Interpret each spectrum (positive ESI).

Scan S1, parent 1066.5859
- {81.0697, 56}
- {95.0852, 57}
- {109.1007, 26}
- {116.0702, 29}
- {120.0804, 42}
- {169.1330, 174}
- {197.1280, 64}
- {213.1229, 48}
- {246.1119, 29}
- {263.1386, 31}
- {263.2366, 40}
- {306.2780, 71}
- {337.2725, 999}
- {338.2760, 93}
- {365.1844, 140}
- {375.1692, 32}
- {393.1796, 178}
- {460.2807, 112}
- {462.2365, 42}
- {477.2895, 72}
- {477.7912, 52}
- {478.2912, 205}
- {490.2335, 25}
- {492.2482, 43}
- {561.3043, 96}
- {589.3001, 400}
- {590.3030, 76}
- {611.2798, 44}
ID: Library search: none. Formula: undetermined. Fragments with one fitting formula: 169.1330 C9H17N2O+, 95.0852 C7H11+, 81.0697 C6H9+. Retention 6.2 min.

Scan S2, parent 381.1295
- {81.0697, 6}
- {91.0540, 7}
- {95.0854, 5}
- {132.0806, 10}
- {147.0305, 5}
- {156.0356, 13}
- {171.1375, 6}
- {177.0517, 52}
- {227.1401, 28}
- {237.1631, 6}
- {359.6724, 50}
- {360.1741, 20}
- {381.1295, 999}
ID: Likely formula C20H22O6 ([M+Na]+, ion C20H22NaO6+). Retention 6.0 min.

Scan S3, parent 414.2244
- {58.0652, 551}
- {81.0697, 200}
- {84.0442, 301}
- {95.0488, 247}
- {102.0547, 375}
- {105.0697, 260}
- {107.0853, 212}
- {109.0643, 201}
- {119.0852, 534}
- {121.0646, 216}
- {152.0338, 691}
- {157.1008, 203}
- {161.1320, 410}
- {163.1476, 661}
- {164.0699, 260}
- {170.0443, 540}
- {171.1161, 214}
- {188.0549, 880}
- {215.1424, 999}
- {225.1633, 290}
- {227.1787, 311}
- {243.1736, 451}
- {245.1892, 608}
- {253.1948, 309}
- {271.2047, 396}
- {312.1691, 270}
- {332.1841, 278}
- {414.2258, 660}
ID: Ion formula probably C24H32NO5+. A better scan would help confirm this. Confidence 0.79. Retention 6.2 min.
Fragment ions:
  414.2258 = C24H32NO5+ precursor
  332.1841 = C19H26NO4+
  271.2047 = C19H27O+
  253.1948 = C19H25+
  245.1892 = C17H25O+
  243.1736 = C17H23O+
  227.1787 = C17H23+
  225.1633 = C17H21+
  215.1424 = C15H19O+
  188.0549 = C7H10NO5+
  171.1161 = C13H15+
  170.0443 = C7H8NO4+
  164.0699 = C9H10NO2+
  163.1476 = C12H19+
  161.1320 = C12H17+
  157.1008 = C12H13+
  152.0338 = C7H6NO3+
  121.0646 = C8H9O+
  119.0852 = C9H11+
  109.0643 = C7H9O+
  107.0853 = C8H11+
  105.0697 = C8H9+
  102.0547 = C4H8NO2+
  95.0488 = C6H7O+
  84.0442 = C4H6NO+
  81.0697 = C6H9+
  58.0652 = C3H8N+

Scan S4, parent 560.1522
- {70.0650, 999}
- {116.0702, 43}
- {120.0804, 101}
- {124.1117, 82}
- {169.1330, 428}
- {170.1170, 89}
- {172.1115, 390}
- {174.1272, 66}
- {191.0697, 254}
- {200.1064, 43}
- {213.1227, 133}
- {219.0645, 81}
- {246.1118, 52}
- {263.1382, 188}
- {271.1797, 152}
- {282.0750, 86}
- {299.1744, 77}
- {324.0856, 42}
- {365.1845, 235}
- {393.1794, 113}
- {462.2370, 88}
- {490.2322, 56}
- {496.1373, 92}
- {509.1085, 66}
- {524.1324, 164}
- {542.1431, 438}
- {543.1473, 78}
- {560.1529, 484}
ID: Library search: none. Formula: undetermined. Neutral losses: H2O to 542.1431, 2 H2O to 524.1324. Fragments with one fitting formula: 174.1272 C12H16N+, 172.1115 C12H14N+, 170.1170 C9H16NO2+, 169.1330 C9H17N2O+, 124.1117 C8H14N+, 120.0804 C8H10N+, 70.0650 C4H8N+. Often a marker: 70.0650 (proline immonium); isomers are possible. Retention 6.2 min.

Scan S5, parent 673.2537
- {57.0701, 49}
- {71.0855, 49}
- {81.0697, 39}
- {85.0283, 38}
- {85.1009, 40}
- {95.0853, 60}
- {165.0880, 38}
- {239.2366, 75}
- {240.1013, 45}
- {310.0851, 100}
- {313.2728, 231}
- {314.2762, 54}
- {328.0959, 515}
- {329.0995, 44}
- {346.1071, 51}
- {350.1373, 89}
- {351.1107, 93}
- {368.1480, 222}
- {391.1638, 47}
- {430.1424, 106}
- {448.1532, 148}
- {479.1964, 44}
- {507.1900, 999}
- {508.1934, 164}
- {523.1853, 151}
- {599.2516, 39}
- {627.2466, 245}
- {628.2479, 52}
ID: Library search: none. Formula candidates: C40H37N2O8+ (score 0.24, explains 94%). Fragments with one fitting formula: 95.0853 C7H11+. Retention 6.2 min.

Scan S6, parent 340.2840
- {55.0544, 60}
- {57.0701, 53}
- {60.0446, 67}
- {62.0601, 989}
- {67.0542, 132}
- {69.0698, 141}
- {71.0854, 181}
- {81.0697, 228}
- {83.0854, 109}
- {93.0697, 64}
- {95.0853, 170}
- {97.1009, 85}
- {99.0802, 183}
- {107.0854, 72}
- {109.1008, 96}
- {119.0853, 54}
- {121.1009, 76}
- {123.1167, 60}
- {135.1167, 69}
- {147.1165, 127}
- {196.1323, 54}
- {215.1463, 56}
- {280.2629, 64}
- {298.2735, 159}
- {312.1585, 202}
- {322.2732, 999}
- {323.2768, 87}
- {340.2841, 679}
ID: Likely formula C20H37NO3 ([M+H]+, ion C20H38NO3+). Confidence 0.91. Retention 6.1 min.
Fragment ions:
  340.2841 = C20H38NO3+ precursor
  322.2732 = C20H36NO2+
  298.2735 = C18H36NO2+
  280.2629 = C18H34NO+
  196.1323 = C11H18NO2+
  147.1165 = C11H15+
  135.1167 = C10H15+
  123.1167 = C9H15+
  121.1009 = C9H13+
  119.0853 = C9H11+
  109.1008 = C8H13+
  107.0854 = C8H11+
  99.0802 = C6H11O+
  97.1009 = C7H13+
  95.0853 = C7H11+
  93.0697 = C7H9+
  83.0854 = C6H11+
  81.0697 = C6H9+
  71.0854 = C5H11+
  69.0698 = C5H9+
  67.0542 = C5H7+
  62.0601 = C2H8NO+
  60.0446 = C2H6NO+
  57.0701 = C4H9+
  55.0544 = C4H7+

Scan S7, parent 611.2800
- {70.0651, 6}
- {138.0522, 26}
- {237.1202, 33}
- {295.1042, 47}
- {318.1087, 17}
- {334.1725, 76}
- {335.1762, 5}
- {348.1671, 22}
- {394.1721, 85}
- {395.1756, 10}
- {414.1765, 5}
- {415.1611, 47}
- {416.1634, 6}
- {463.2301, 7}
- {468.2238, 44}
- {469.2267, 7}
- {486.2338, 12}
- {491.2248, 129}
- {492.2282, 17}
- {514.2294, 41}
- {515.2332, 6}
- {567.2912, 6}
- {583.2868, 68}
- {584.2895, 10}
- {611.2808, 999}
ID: Ion formula probably C33H40N4NaO6+. Confidence 0.58. Retention 6.2 min.
Fragment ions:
  611.2808 = C33H40N4NaO6+ precursor
  583.2868 = C32H40N4NaO5+
  567.2912 = C32H40N4NaO4+
  514.2294 = C28H33N3NaO5+
  491.2248 = C25H32N4NaO5+
  486.2338 = C27H33N3NaO4+
  468.2238 = C27H31N3NaO3+
  463.2301 = C24H32N4NaO4+
  414.1765 = C23H25N3NaO3+
  394.1721 = C20H25N3NaO4+
  348.1671 = C19H23N3NaO2+
  334.1725 = C15H25N3NaO4+
  295.1042 = C15H16N2NaO3+
  237.1202 = C10H18N2NaO3+
  138.0522 = C5H9NNaO2+
  70.0651 = C4H8N+
Structure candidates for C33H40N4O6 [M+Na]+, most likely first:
  CC(C)C1NC(=O)C2CCCN2C(=O)C(Cc2ccccc2)NC(=O)C(Cc2ccccc2)OC(=O)C2CCCN2C1=O (in silico) 13%
  none of these 87%

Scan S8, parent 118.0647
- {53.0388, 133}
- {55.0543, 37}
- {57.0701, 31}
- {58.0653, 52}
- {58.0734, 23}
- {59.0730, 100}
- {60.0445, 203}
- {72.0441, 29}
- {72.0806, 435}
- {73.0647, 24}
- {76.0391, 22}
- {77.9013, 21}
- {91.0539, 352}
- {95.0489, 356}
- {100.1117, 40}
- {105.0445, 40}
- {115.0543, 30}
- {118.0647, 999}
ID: Ion formula probably C8H8N+. Retention 6.1 min.

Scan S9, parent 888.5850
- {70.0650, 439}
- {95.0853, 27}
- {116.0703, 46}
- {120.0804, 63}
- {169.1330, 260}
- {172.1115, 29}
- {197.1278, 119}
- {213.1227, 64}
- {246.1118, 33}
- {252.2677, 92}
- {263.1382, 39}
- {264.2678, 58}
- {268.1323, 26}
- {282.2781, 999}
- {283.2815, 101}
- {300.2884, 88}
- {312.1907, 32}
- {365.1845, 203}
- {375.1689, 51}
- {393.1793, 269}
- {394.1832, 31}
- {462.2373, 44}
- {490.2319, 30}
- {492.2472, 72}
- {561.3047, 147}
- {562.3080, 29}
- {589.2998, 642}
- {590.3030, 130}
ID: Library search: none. Formula: undetermined. Fragments with one fitting formula: 169.1330 C9H17N2O+, 120.0804 C8H10N+, 70.0650 C4H8N+. Often a marker: 70.0650 (proline immonium); isomers are possible. Retention 6.2 min.

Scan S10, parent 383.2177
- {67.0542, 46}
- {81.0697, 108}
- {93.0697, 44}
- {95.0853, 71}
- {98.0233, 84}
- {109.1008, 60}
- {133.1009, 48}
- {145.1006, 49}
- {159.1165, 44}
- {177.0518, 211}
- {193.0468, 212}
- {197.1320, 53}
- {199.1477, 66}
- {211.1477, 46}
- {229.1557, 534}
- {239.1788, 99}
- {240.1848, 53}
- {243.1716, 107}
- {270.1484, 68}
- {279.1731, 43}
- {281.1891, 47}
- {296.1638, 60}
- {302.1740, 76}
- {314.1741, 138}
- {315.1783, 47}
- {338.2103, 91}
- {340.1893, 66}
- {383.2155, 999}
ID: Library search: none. Formula: undetermined. Fragments with one fitting formula: 159.1165 C12H15+, 145.1006 C11H13+, 133.1009 C10H13+, 109.1008 C8H13+, 98.0233 C4H4NO2+, 95.0853 C7H11+, 93.0697 C7H9+, 81.0697 C6H9+, 67.0542 C5H7+. Retention 6.1 min.

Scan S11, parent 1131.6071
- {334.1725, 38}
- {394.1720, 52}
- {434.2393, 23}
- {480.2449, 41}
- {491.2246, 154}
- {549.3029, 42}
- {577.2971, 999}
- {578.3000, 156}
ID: Ion formula C60H84N8NaO12+; adduct and structure open. This ion alone may not settle the call. Some main peaks are unassigned, so the spectrum may be mixed. Retention 6.1 min.

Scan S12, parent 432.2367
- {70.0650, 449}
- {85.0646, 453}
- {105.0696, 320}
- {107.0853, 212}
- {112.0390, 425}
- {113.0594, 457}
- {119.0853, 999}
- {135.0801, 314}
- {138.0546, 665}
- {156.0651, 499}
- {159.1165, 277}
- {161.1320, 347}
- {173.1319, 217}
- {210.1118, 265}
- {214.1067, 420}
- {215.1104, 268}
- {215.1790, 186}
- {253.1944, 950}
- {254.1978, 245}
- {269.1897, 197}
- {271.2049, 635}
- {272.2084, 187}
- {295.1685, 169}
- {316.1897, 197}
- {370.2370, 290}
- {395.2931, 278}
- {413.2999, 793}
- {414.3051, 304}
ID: Ion formula probably C24H34NO6+. Confidence 0.56. Retention 6.0 min.
Fragment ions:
  370.2370 = C23H32NO3+
  316.1897 = C19H26NO3+
  295.1685 = C20H23O2+
  271.2049 = C19H27O+
  269.1897 = C19H25O+
  253.1944 = C19H25+
  215.1790 = C16H23+
  214.1067 = C10H16NO4+
  210.1118 = C11H16NO3+
  173.1319 = C13H17+
  161.1320 = C12H17+
  159.1165 = C12H15+
  156.0651 = C7H10NO3+
  138.0546 = C7H8NO2+
  135.0801 = C9H11O+
  119.0853 = C9H11+
  113.0594 = C6H9O2+
  112.0390 = C5H6NO2+
  107.0853 = C8H11+
  105.0696 = C8H9+
  85.0646 = C5H9O+
  70.0650 = C4H8N+

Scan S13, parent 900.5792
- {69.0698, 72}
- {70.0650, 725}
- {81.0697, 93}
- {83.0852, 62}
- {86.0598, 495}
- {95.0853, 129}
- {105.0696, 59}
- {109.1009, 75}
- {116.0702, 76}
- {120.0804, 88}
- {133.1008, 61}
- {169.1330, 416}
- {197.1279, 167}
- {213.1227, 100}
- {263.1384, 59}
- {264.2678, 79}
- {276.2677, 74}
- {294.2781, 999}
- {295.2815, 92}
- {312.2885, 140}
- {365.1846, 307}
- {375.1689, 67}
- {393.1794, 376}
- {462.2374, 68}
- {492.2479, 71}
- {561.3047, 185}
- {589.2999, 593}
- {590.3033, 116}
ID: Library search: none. Formula: undetermined. Fragments with one fitting formula: 169.1330 C9H17N2O+, 133.1008 C10H13+, 120.0804 C8H10N+, 116.0702 C5H10NO2+, 109.1009 C8H13+, 105.0696 C8H9+, 95.0853 C7H11+, 86.0598 C4H8NO+, 83.0852 C6H11+, 81.0697 C6H9+, 70.0650 C4H8N+, 69.0698 C5H9+. Often a marker: 70.0650 (proline immonium); isomers are possible. Retention 6.2 min.

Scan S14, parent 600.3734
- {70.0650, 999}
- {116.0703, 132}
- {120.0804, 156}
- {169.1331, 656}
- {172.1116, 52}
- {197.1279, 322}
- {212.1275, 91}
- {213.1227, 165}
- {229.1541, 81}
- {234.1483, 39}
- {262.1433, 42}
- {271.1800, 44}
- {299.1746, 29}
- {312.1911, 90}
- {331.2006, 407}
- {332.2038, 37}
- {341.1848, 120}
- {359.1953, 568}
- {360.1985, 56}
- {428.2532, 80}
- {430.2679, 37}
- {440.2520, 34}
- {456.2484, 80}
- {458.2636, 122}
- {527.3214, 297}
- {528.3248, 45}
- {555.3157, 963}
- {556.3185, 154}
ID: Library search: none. Formula candidates: C32H50N5O6+ (score 0.16, explains 96%). Neutral losses: C2H7N to 555.3157. Fragments with one fitting formula: 172.1116 C12H14N+, 169.1331 C9H17N2O+, 120.0804 C8H10N+, 116.0703 C5H10NO2+, 70.0650 C4H8N+. Often a marker: 120.0804 (phenylalanine immonium), 70.0650 (proline immonium); isomers are possible. Retention 6.1 min.

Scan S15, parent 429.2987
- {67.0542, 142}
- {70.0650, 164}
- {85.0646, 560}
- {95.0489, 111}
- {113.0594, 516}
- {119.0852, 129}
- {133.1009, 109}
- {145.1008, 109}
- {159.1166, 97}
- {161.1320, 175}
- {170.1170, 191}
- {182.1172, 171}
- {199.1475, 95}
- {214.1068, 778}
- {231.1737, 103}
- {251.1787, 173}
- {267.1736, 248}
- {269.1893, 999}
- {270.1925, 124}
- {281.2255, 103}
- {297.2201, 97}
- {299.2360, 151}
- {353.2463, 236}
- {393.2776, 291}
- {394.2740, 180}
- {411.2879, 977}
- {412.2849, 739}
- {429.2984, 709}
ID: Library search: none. Formula: undetermined. Neutral losses: H2O to 411.2879, 2 H2O to 393.2776. Fragments with one fitting formula: 170.1170 C9H16NO2+, 161.1320 C12H17+, 159.1166 C12H15+, 145.1008 C11H13+, 133.1009 C10H13+, 119.0852 C9H11+, 113.0594 C6H9O2+, 95.0489 C6H7O+, 85.0646 C5H9O+, 70.0650 C4H8N+, 67.0542 C5H7+. Often a marker: 70.0650 (proline immonium); isomers are possible. Retention 6.1 min.

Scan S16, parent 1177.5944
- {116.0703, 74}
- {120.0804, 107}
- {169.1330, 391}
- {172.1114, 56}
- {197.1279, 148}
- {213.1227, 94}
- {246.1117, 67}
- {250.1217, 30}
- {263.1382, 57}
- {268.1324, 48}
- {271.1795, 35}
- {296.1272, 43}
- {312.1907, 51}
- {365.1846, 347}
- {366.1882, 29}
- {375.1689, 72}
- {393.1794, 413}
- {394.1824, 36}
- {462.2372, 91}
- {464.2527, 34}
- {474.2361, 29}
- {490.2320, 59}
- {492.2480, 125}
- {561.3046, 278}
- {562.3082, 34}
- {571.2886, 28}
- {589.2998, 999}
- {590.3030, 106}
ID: Likely formula C33H40N4O6 ([2M+H]+, ion C66H81N8O12+). Likely class: Peptidomimetics. This ion alone may not settle the call. Confidence 0.89. Retention 6.2 min.
Fragment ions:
  393.1794 = C23H25N2O4+
  375.1689 = C23H23N2O3+
  365.1846 = C22H25N2O3+
  312.1907 = C15H26N3O4+
  296.1272 = C18H18NO3+
  268.1324 = C17H18NO2+
  263.1382 = C14H19N2O3+
  246.1117 = C14H16NO3+
  213.1227 = C10H17N2O3+
  197.1279 = C10H17N2O2+
  172.1114 = C12H14N+
  169.1330 = C9H17N2O+
  120.0804 = C8H10N+
  116.0703 = C5H10NO2+

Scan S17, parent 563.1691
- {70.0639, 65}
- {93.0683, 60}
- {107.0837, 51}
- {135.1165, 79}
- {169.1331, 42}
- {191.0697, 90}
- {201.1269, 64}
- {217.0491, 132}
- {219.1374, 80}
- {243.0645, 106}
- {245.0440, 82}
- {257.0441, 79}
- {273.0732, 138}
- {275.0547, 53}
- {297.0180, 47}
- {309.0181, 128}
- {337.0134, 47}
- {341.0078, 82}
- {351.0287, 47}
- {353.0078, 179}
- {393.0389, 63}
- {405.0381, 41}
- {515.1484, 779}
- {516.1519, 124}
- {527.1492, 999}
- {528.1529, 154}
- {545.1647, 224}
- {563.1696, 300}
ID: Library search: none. Formula: undetermined. Neutral losses: 2 H2O to 527.1492. Fragments with one fitting formula: 135.1165 C10H15+. Retention 6.1 min.

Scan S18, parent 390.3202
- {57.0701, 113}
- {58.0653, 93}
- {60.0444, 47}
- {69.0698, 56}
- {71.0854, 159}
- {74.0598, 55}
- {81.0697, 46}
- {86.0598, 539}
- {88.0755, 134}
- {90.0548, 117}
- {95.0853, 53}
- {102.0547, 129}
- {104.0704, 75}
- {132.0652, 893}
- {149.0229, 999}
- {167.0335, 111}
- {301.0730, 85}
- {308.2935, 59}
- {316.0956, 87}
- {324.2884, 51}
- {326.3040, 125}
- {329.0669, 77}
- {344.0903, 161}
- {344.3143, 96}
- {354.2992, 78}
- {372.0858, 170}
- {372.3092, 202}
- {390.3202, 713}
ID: Likely formula C21H43NO5 ([M+H]+, ion C21H44NO5+). Confidence 0.97. Retention 6.1 min.
Fragment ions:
  390.3202 = C21H44NO5+ precursor
  372.3092 = C21H42NO4+
  354.2992 = C21H40NO3+
  344.3143 = C20H42NO3+
  326.3040 = C20H40NO2+
  324.2884 = C20H38NO2+
  308.2935 = C20H38NO+
  132.0652 = C5H10NO3+
  104.0704 = C4H10NO2+
  102.0547 = C4H8NO2+
  95.0853 = C7H11+
  90.0548 = C3H8NO2+
  88.0755 = C4H10NO+
  86.0598 = C4H8NO+
  81.0697 = C6H9+
  74.0598 = C3H8NO+
  71.0854 = C5H11+
  69.0698 = C5H9+
  60.0444 = C2H6NO+
  58.0653 = C3H8N+
  57.0701 = C4H9+

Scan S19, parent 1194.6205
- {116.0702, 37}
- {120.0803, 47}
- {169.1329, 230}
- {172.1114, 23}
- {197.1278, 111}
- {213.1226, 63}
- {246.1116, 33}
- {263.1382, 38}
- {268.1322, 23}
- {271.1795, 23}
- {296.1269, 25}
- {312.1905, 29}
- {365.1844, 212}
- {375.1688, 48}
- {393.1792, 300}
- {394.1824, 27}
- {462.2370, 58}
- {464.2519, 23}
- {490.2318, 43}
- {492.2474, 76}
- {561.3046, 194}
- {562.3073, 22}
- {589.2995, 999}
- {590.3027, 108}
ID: Ion formula C66H84N9O12+; adduct and structure open. This ion alone may not settle the call. Some main peaks are unassigned, so the spectrum may be mixed. Retention 6.2 min.

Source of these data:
Sample origin: Alternaria
Acquired on: Q Exactive
Extract: ethyl acetate
Material: fungal culture extract
Method: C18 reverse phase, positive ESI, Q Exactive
Time: 3 weeks
Dataset: Chemical and Genetic Fungal Diversity
